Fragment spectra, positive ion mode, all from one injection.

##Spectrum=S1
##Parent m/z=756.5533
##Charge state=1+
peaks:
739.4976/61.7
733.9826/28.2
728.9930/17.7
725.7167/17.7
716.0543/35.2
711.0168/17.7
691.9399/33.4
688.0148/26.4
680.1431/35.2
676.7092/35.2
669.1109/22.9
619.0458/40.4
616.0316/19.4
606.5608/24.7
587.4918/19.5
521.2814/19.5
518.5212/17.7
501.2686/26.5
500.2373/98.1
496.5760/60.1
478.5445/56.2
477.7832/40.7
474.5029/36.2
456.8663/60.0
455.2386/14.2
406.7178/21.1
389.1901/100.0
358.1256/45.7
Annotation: Ion formula probably C42H79NO8P+. Some main peaks are unassigned, so the spectrum may be mixed. RT 86.1 min. Energy setting: 35.

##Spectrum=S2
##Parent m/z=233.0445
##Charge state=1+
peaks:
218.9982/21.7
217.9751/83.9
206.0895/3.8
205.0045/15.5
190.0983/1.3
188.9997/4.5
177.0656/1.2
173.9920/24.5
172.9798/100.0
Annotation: Likely inorganic or metal-containing ion. A better scan would help confirm this. Confidence 0.78. RT 86.2 min. Energy setting: 35.

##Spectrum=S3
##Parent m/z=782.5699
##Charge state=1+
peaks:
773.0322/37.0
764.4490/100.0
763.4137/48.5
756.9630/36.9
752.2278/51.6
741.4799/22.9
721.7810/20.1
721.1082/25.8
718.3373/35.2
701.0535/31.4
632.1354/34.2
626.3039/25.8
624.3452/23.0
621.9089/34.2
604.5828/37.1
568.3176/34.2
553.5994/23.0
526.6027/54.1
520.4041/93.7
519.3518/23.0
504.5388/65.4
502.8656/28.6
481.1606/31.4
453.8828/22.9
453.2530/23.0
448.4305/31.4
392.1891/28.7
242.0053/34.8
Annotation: Fragments: 604.5828 C43H74N+, 242.0053 C5H9NO8P+. Ion formula probably C44H81NO8P+. Some main peaks are unassigned, so the spectrum may be mixed. RT 86.2 min. Energy setting: 35.

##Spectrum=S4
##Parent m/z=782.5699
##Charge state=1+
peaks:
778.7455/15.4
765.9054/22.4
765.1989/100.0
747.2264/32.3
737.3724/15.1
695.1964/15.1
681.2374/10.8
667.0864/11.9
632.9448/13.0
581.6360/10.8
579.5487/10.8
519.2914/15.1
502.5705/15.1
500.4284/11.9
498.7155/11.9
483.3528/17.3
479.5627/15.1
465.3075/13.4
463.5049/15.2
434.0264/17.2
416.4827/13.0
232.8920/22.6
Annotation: Ion formula probably C44H81NO8P+. A better scan would help confirm this. Some main peaks are unassigned, so the spectrum may be mixed. RT 86.2 min. Energy setting: 35.

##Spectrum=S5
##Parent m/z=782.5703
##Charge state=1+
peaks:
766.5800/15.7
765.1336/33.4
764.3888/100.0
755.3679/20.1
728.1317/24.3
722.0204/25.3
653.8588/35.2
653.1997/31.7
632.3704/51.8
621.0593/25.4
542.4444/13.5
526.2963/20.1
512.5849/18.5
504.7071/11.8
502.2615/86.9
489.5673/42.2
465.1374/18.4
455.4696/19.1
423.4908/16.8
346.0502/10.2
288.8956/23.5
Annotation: Ion formula probably C44H81NO8P+. Some main peaks are unassigned, so the spectrum may be mixed. RT 86.2 min. Energy setting: 35.

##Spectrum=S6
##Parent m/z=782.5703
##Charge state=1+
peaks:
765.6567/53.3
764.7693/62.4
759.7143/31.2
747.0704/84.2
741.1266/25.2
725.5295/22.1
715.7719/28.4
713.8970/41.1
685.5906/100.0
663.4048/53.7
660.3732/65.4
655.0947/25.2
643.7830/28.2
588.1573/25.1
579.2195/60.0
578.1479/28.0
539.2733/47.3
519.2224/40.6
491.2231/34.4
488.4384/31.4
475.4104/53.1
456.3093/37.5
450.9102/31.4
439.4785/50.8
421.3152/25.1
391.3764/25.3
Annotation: Ion formula probably C44H81NO8P+. A better scan would help confirm this. Some main peaks are unassigned, so the spectrum may be mixed. RT 86.2 min. Energy setting: 35.

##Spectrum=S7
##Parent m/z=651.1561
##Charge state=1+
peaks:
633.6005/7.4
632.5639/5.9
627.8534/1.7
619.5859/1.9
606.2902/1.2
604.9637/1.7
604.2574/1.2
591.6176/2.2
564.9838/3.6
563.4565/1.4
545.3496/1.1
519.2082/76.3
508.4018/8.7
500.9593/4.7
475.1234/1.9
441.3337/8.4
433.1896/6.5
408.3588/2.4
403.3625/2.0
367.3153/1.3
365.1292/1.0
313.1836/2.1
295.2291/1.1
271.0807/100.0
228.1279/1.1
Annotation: Ranked ion formulas (unconfirmed): C26H35O17S+ (score 0.12, explains 47%). RT 86.2 min. Energy setting: 35.

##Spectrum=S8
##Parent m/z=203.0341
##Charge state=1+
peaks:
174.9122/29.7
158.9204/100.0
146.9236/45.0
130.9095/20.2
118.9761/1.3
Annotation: Likely inorganic or metal-containing ion. Confidence 0.65. RT 86.5 min. Energy setting: 35.

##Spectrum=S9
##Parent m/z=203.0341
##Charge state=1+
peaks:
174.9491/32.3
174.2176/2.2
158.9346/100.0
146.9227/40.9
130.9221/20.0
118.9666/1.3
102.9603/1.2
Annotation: Likely inorganic or metal-containing ion. Confidence 0.65. RT 86.5 min. Energy setting: 35.

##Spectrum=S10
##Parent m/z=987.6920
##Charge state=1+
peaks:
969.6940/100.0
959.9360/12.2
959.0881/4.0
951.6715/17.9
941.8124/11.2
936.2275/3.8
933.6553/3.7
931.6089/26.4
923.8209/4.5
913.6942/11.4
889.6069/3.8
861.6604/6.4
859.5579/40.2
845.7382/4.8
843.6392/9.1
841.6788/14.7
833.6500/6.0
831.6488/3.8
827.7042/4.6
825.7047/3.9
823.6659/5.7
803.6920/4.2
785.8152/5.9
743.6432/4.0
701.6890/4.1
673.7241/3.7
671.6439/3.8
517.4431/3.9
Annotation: Neutral losses: 2 H2O to 951.6715, C2H2O3 to 913.6942. RT 86.8 min. Energy setting: 35.

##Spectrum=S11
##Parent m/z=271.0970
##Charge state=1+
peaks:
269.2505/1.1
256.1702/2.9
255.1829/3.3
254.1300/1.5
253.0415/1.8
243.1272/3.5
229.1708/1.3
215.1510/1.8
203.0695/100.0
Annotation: Ranked ion formulas (unconfirmed): C16H15O4+ (score 0.58, explains 47%). If right, neutral C16H14O4, [M+H]+. RT 86.9 min. Energy setting: 35.

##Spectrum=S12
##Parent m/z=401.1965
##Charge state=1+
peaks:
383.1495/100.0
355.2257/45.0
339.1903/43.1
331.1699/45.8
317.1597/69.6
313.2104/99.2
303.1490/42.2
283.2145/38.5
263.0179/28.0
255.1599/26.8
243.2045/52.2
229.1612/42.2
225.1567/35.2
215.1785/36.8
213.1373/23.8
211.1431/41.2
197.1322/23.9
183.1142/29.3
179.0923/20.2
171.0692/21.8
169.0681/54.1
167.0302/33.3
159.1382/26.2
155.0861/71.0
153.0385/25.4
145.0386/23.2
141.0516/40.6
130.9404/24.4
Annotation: Unassigned. RT 88.0 min. Energy setting: 35.

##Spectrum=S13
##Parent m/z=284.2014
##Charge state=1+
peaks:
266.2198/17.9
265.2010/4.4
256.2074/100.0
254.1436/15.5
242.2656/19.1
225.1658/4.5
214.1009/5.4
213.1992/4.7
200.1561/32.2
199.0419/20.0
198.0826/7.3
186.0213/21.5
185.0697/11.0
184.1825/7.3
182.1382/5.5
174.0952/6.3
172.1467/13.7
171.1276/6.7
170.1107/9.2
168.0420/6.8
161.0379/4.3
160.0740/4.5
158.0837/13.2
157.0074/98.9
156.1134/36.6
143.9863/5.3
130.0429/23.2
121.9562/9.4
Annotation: Neutral losses: CO to 256.2074. RT 88.2 min. Energy setting: 35.

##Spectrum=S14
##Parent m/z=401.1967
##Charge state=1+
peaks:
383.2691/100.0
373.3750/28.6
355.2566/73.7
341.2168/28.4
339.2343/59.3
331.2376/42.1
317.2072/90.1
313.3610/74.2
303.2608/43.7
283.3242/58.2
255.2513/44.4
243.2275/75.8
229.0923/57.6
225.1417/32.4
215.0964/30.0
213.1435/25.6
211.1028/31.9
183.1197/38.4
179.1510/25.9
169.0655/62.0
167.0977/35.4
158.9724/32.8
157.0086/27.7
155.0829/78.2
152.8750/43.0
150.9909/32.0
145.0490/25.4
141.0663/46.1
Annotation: Unknown. RT 88.4 min. Energy setting: 35.

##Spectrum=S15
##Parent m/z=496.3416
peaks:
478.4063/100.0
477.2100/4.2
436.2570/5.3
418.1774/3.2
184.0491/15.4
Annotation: Ion formula probably C24H51NO7P+. A better scan would help confirm this. Some main peaks are unassigned, so the spectrum may be mixed. RT 88.4 min. Energy setting: 35.

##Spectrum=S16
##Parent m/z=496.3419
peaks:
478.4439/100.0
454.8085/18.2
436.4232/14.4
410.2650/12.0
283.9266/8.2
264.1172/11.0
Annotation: Ion formula probably C24H51NO7P+. A better scan would help confirm this. Some main peaks are unassigned, so the spectrum may be mixed. RT 88.9 min. Energy setting: 35.

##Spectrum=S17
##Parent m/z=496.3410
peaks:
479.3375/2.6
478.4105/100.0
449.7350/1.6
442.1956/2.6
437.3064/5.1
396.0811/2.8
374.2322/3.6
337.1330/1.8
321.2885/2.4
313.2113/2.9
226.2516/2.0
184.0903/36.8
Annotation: Ion formula probably C24H51NO7P+. A better scan would help confirm this. Some main peaks are unassigned, so the spectrum may be mixed. RT 89.3 min. Energy setting: 35.

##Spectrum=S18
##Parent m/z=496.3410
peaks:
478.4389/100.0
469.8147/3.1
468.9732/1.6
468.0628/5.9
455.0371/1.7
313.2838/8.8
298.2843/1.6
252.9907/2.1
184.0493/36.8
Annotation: Ion formula probably C24H51NO7P+. A better scan would help confirm this. Some main peaks are unassigned, so the spectrum may be mixed. RT 89.3 min. Energy setting: 35.

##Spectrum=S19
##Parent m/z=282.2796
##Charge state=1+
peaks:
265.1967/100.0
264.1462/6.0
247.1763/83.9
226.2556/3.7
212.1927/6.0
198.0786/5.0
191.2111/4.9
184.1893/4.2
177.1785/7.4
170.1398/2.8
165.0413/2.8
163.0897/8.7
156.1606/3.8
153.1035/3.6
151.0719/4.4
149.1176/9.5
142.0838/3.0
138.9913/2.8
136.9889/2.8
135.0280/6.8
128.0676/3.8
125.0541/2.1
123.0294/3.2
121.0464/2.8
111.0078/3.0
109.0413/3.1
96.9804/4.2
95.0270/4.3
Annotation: Ion formula probably C18H36NO+. A better scan would help confirm this. Some main peaks are unassigned, so the spectrum may be mixed. RT 89.3 min. Energy setting: 35.

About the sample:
Listed for the study as a whole: Petroselinum crispum, blank sample
Instrument: LTQ-FT (Thermo Fisher Scientific)
Run details: treatment: cultivation shelf grown, 15N labeled; organism: Petroselinum crispum; tissue: root; cultivar: Paramount
Data set: LC-MS analysis of parsley
